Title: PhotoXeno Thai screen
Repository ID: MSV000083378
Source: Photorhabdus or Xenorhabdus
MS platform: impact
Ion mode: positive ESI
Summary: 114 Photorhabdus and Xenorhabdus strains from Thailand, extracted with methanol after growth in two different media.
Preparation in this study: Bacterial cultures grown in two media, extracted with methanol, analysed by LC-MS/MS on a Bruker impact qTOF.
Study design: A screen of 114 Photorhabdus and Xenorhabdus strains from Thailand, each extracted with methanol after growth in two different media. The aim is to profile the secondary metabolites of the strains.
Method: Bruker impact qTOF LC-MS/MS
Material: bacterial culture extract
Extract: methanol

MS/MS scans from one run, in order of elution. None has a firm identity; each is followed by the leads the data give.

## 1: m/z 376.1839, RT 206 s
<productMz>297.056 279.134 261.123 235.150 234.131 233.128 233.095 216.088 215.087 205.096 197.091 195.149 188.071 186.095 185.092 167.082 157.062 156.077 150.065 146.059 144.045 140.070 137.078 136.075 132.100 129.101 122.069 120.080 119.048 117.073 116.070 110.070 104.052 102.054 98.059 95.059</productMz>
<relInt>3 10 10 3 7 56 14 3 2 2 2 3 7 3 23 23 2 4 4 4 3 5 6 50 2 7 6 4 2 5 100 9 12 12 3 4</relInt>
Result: [M+H]+ of C19H25N3O5; a weak lead is Pro-Tyr-Pro, O=C(NC(Cc1ccc(O)cc1)C(=O)N1CCCC1C(=O)O)C1CCCN1 or something close to it. Estimated probability 0.56.
Structure candidates for C19H25N3O5 [M+H]+, most likely first: Pro-Tyr-Pro, O=C(NC(Cc1ccc(O)cc1)C(=O)N1CCCC1C(=O)O)C1CCCN1, p=0.56; Tyr-Pro-Pro, NC(Cc1ccc(O)cc1)C(=O)N1CCCC1C(=O)N1CCCC1C(=O)O, p=0.08; something else, p=0.36
Peaks: m/z 279.134 C14H19N2O4+ (loss of C5H7NO); m/z 261.123 C14H17N2O3+; m/z 233.095 C17H13O+; m/z 188.071 C11H10NO2+; m/z 185.092 C8H13N2O3+; m/z 167.082 C8H11N2O2+; m/z 140.070 C7H10NO2+; m/z 136.075 C8H10NO+; m/z 122.069 C6H8N3+; m/z 116.070 C5H10NO2+; m/z 110.070 C5H8N3+; m/z 102.054 C4H8NO2+; m/z 95.059 C5H7N2+

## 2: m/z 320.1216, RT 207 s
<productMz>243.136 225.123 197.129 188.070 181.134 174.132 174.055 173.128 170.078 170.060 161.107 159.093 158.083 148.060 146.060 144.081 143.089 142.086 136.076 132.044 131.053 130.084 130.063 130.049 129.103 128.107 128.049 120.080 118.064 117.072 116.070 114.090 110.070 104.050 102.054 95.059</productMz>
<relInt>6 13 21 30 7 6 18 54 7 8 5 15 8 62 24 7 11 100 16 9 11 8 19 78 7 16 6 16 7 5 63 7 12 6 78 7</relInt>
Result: Tentative composition C15H18N3O5+. Estimated probability 0.56.
Peaks: m/z 188.070 C11H10NO2+; m/z 174.055 C10H8NO2+; m/z 170.078 C3H12N3O5+; m/z 170.060 C11H8NO+; m/z 161.107 C10H13N2+; m/z 148.060 C5H10NO4+; m/z 146.060 C9H8NO+; m/z 144.081 C10H10N+; m/z 142.086 C7H12NO2+; m/z 136.076 C8H10NO+; m/z 132.044 C8H6NO+; m/z 130.084 C6H12NO2+; m/z 130.063 C9H8N+; m/z 130.049 C5H8NO3+; m/z 128.107 C7H14NO+; m/z 128.049 C9H6N+; m/z 120.080 C8H10N+; m/z 118.064 C8H8N+; m/z 116.070 C5H10NO2+; m/z 114.090 C6H12NO+; m/z 110.070 C5H8N3+; m/z 104.050 C7H6N+; m/z 102.054 C4H8NO2+; m/z 95.059 C5H7N2+

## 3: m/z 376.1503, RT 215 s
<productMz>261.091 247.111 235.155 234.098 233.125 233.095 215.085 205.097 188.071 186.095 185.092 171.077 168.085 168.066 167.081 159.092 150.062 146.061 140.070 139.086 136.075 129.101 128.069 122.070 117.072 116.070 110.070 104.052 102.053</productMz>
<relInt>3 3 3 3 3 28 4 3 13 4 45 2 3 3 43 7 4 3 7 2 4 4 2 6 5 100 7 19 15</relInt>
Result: Ion C15H26N3O6S+, likely [M+H]+ of C15H25N3O6S; structure open. Likely class: Carboxylic acids and derivatives. Estimated probability 0.81.
Structure candidates for C15H25N3O6S [M+H]+, most likely first: Glu-Met-Pro, CSCCC(NC(=O)C(N)CCC(=O)O)C(=O)N1CCCC1C(=O)O, p=0.43; something else, p=0.57
Peaks: m/z 185.092 C8H13N2O3+; m/z 167.081 C8H11N2O2+; m/z 159.092 C10H11N2+; m/z 140.070 C7H10NO2+; m/z 136.075 C8H10NO+; m/z 122.070 C6H8N3+; m/z 116.070 C5H10NO2+; m/z 110.070 C5H8N3+; m/z 104.052 C4H10NS+; m/z 102.053 C4H8NO2+

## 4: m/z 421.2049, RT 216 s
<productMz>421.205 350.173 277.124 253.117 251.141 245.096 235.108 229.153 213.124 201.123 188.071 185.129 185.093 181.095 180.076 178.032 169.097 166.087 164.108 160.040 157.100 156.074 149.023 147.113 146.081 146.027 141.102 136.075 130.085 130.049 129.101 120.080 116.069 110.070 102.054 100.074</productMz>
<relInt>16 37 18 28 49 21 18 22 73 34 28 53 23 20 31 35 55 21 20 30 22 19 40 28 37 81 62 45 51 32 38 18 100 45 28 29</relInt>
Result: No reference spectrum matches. Formula: undetermined. Small ions: 116.069 C5H10NO2+, 102.054 C4H8NO2+.

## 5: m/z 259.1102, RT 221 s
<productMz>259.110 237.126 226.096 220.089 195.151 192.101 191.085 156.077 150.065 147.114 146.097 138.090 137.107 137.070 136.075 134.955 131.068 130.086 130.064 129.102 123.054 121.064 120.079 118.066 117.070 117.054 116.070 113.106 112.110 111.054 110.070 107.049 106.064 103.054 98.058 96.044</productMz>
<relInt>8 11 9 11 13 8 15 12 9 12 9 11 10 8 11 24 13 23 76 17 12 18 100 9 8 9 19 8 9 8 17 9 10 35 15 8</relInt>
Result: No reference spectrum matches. Candidate ion formulas, none certain: C11H19N2O3S+ (79% of fragment height). Small ions: 137.107 C8H13N2+, 116.070 C5H10NO2+, 113.106 C6H13N2+, 112.110 C7H14N+.

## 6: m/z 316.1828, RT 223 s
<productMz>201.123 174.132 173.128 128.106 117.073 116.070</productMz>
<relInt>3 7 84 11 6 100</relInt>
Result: Ion C14H26N3O5+, likely [M+H]+ of C14H25N3O5; structure open. Likely class: Carboxylic acids and derivatives. Estimated probability 0.99.
Structure candidates for C14H25N3O5 [M+H]+, most likely first: Thr-Val-Pro, CC(C)C(NC(=O)C(N)C(C)O)C(=O)N1CCCC1C(=O)O, p=0.13; Ser-Ile-Pro, CCC(C)C(NC(=O)C(N)CO)C(=O)N1CCCC1C(=O)O, p=0.08; Ser-Leu-Pro, CC(C)CC(NC(=O)C(N)CO)C(=O)N1CCCC1C(=O)O, p=0.04; something else, p=0.75
Peaks: m/z 173.128 C8H17N2O2+; m/z 128.106 C7H14NO+; m/z 116.070 C5H10NO2+

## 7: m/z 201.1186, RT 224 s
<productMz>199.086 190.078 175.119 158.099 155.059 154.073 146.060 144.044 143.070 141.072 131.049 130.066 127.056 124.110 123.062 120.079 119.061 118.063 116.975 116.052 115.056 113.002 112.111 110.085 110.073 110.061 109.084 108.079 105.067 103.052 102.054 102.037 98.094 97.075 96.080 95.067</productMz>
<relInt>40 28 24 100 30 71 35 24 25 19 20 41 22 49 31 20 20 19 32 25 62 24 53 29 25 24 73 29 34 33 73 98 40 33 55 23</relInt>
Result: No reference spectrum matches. Formula: undetermined.

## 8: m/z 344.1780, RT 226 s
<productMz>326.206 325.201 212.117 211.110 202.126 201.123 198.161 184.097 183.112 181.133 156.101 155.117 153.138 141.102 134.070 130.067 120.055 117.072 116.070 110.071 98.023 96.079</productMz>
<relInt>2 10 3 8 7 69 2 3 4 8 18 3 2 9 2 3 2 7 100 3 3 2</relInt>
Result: Ion C15H26N3O6+, likely [M+H]+ of C15H25N3O6; structure open. Likely class: Carboxylic acids and derivatives. Estimated probability 0.84.
Structure candidates for C15H25N3O6 [M+H]+, most likely first: Asp-Ile-Pro, CCC(C)C(NC(=O)C(N)CC(=O)O)C(=O)N1CCCC1C(=O)O, p=0.28; Asp-Leu-Pro, CC(C)CC(NC(=O)C(N)CC(=O)O)C(=O)N1CCCC1C(=O)O, p=0.05; something else, p=0.67
Peaks: m/z 201.123 C9H17N2O3+; m/z 181.133 C10H17N2O+; m/z 156.101 C8H14NO2+; m/z 141.102 C7H13N2O+; m/z 116.070 C5H10NO2+

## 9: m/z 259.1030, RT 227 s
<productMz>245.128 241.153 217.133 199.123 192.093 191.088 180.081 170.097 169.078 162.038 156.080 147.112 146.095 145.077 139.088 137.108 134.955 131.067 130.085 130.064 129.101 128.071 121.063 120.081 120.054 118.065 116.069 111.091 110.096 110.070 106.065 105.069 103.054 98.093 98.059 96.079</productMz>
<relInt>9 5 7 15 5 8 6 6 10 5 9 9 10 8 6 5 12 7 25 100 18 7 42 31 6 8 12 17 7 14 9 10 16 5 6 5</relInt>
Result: Tentative composition C14H15N2O3+. This scan alone may not settle the call. Estimated probability 0.87.
Peaks: m/z 180.081 C13H10N+ (loss of CH5NO3); m/z 170.097 C12H12N+ (loss of C2H3NO3); m/z 156.080 C11H10N+; m/z 146.095 C10H12N+; m/z 145.077 C9H9N2+; m/z 139.088 C7H11N2O+; m/z 130.064 C9H8N+; m/z 128.071 C6H10NO2+; m/z 121.063 C8H9O+; m/z 120.081 C8H10N+; m/z 118.065 C8H8N+; m/z 116.069 C5H10NO2+; m/z 111.091 C6H11N2+; m/z 106.065 C7H8N+; m/z 105.069 C8H9+; m/z 103.054 C8H7+; m/z 98.059 C5H8NO+; m/z 96.079 C6H10N+

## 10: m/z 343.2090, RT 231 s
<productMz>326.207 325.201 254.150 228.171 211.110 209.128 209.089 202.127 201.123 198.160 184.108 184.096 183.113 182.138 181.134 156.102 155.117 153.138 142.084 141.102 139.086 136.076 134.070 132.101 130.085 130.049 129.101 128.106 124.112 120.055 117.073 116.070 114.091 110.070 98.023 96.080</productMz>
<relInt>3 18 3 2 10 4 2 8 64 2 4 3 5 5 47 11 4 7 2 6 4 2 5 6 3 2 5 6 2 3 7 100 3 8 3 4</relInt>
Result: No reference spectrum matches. Candidate ion formulas, none certain: C19H27N4O2+ (89% of fragment height). Neutral losses: H2O to 325.201. Small ions: 116.070 C5H10NO2+.

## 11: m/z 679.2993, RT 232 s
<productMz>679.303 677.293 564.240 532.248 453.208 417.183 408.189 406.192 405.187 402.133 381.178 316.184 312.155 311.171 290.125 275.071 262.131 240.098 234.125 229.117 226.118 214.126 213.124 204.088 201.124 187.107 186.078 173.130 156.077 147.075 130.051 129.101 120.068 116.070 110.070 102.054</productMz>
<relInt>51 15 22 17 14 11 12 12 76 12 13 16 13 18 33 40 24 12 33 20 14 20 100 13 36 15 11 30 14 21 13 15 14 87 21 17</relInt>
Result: Tentative composition C29H43N8O11+. Estimated probability 0.51.
Peaks: m/z 679.303 C29H43N8O11+ precursor; m/z 226.118 C10H16N3O3+; m/z 187.107 C8H15N2O3+; m/z 186.078 C9H8N5+; m/z 173.130 C13H17+; m/z 156.077 C6H10N3O2+; m/z 147.075 C5H11N2O3+; m/z 116.070 C5H10NO2+; m/z 110.070 C5H8N3+; m/z 102.054 C4H8NO2+

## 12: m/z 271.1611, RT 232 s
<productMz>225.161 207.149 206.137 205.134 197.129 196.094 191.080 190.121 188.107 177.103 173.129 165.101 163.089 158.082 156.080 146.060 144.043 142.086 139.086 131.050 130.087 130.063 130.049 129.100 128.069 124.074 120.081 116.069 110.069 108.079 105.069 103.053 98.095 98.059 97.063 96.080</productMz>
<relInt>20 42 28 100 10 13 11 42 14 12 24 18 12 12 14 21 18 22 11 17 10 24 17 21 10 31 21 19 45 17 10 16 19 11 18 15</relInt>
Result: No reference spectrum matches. Formula: undetermined. Small ions: 116.069 C5H10NO2+, 98.095 C6H12N+.

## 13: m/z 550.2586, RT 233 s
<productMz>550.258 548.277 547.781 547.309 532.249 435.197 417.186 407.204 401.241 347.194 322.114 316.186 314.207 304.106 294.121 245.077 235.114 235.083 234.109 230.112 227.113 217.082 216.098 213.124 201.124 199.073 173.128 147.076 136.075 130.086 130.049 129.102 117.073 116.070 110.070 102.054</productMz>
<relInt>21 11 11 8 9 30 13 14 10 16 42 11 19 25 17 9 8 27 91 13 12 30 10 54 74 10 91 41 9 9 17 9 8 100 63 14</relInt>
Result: Ion C24H36N7O8+, likely [M+H]+ of C24H35N7O8; structure open. Estimated probability 0.77.
Peaks: m/z 550.258 C24H36N7O8+ precursor; m/z 532.249 C24H34N7O7+ (loss of H2O); m/z 322.114 C13H16N5O5+; m/z 304.106 C13H14N5O4+; m/z 201.124 C9H17N2O3+; m/z 173.128 C8H17N2O2+; m/z 147.076 C5H11N2O3+; m/z 136.075 C8H10NO+; m/z 130.086 C6H12NO2+; m/z 130.049 C5H8NO3+; m/z 116.070 C5H10NO2+; m/z 110.070 C5H8N3+; m/z 102.054 C4H8NO2+

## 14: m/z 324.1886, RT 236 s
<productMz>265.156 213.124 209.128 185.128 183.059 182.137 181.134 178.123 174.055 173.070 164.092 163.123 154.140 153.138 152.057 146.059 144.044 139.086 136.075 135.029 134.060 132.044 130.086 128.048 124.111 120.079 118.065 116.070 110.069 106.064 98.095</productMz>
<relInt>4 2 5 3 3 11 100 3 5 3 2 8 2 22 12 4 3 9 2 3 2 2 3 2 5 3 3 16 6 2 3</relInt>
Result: Ion C16H26N3O4+, likely [M+H]+ of C16H25N3O4; structure open. Likely class: Carboxylic acids and derivatives. This scan alone may not settle the call. Estimated probability 0.73.
Peaks: m/z 209.128 C11H17N2O2+; m/z 181.134 C10H17N2O+; m/z 174.055 C10H8NO2+; m/z 163.123 C10H15N2+; m/z 153.138 C9H17N2+; m/z 139.086 C7H11N2O+; m/z 124.111 C8H14N+; m/z 116.070 C5H10NO2+

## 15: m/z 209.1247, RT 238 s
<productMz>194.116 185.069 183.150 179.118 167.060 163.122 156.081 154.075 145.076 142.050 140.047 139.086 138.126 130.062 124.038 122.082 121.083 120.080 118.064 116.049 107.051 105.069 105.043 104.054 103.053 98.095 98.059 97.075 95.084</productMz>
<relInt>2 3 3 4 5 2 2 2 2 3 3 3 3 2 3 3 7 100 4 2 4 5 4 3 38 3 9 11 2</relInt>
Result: Tentative composition C11H17N2O2+. Estimated probability 0.89.
Peaks: m/z 120.080 C8H10N+ (loss of C3H7NO2); m/z 105.069 C8H9+; m/z 103.053 C8H7+; m/z 98.059 C5H8NO+; m/z 97.075 C5H9N2+

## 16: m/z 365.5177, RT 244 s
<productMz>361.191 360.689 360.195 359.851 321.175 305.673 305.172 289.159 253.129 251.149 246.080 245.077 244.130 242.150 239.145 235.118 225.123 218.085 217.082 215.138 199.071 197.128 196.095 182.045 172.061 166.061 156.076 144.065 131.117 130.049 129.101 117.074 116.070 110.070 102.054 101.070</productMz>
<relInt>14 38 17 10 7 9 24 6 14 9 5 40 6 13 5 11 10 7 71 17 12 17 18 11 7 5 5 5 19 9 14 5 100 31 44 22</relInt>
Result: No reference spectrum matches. Formula: undetermined. Small ions: 116.070 C5H10NO2+, 102.054 C4H8NO2+, 101.070 C4H9N2O+.
